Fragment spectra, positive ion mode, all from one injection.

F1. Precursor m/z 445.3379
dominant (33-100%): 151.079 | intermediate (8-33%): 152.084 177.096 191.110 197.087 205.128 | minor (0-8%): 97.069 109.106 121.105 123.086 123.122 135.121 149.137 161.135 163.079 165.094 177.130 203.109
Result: Ion formula probably C28H45O4+. This scan alone may not settle the call. Much of the strong signal is not assigned to this ion. Retention time: 439 s.

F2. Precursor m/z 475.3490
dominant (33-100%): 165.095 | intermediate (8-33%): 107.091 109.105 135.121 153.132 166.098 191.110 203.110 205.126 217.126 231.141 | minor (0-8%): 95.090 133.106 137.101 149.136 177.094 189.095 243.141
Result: Ion formula probably C29H47O5+. Another ion of the same compound would help confirm this. Much of the strong signal is not assigned to this ion. Retention time: 417 s.

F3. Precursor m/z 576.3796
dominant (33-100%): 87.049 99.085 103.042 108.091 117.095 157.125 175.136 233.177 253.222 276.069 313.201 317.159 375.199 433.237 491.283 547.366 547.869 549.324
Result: Fragments with one fitting formula: 157.125 C9H17O2+. No confident formula. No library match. Retention time: 456 s.

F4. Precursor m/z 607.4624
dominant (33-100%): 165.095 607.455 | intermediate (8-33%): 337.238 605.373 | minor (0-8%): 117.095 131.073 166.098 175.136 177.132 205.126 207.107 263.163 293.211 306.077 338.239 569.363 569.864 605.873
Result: Ion formula probably C34H64NaO7+. This scan alone may not settle the call. Retention time: 451 s.

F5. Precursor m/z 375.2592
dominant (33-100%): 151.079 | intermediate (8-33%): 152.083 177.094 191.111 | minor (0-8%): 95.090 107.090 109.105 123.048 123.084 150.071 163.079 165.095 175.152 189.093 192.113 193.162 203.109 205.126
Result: Candidate ion formulas, none certain: C20H39O4S+ (76% of fragment height). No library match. Retention time: 412 s.

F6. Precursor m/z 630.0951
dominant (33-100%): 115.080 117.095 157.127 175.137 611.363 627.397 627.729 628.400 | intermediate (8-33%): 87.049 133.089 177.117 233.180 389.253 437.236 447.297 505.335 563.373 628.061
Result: Likely siloxane background ion. This scan alone may not settle the call. Retention time: 540 s.

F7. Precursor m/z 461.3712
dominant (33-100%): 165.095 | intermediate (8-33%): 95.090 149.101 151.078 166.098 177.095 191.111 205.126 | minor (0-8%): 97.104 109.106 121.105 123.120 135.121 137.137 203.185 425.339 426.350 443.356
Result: Ion formula probably C28H49N2O3+. Much of the strong signal is not assigned to this ion. Retention time: 446 s.

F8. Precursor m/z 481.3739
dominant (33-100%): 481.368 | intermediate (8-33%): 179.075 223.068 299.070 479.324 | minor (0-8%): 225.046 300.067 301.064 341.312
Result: Likely siloxane background ion. Retention time: 472 s.

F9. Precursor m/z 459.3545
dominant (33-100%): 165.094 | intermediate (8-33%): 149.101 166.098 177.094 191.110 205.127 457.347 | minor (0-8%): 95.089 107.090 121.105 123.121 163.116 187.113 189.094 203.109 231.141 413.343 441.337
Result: Candidate ion formulas, none certain: C26H51O4S+ (63% of fragment height). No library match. Retention time: 489 s.

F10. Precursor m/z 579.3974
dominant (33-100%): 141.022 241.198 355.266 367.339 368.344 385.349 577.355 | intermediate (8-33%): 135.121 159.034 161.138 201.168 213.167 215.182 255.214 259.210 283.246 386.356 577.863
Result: Ion formula probably C33H55O8+. This scan alone may not settle the call. Retention time: 416 s.

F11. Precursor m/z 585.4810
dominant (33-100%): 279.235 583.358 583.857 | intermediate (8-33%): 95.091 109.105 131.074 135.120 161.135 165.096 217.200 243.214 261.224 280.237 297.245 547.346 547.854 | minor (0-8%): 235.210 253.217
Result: Ion formula probably C34H65O7+. This scan alone may not settle the call. Much of the strong signal is not assigned to this ion. Retention time: 450 s.

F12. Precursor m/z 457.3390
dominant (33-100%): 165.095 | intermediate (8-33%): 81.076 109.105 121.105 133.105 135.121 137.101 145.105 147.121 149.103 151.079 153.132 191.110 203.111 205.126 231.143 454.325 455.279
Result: Ion formula probably C23H45N4O5+. This spectrum alone may not be enough to confirm it. Much of the strong signal is not assigned to this ion. Retention time: 417 s.

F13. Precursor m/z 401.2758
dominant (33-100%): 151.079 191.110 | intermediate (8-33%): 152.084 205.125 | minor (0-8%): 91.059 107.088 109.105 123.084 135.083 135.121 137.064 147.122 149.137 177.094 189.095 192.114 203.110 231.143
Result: Candidate ion formulas, none certain: C22H41O4S+ (85% of fragment height). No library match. Retention time: 431 s.

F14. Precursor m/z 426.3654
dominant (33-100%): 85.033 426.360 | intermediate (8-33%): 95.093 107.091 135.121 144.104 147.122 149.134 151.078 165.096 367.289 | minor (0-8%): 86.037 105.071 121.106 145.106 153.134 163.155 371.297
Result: Precursor loses C3H9N to 367.289. Fragments with one fitting formula: 163.155 C6H19N4O+, 149.134 C11H17+, 105.071 C8H9+. No confident formula. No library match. Retention time: 422 s.

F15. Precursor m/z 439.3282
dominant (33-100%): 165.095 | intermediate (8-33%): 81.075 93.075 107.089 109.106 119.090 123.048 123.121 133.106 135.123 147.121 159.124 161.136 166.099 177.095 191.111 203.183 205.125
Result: Fragments with one fitting formula: 159.124 C6H15N4O+. Candidate ion formulas, none certain: C26H47O3S+ (64% of fragment height). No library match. Retention time: 460 s.

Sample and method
Organism or sample type: Mus musculus
Acquired on: impact
Method: LC-MS C18 positive ESI, maXis Impact
Time: day 7 post-infection
Extract: 50% methanol
Treatment: Trypanosoma cruzi infection (CL+Luc)
Infection phase: post
Health: Chagas disease (infected)
Material: feces
Latitude and longitude as deposited: 32.84 N, 117.26 W
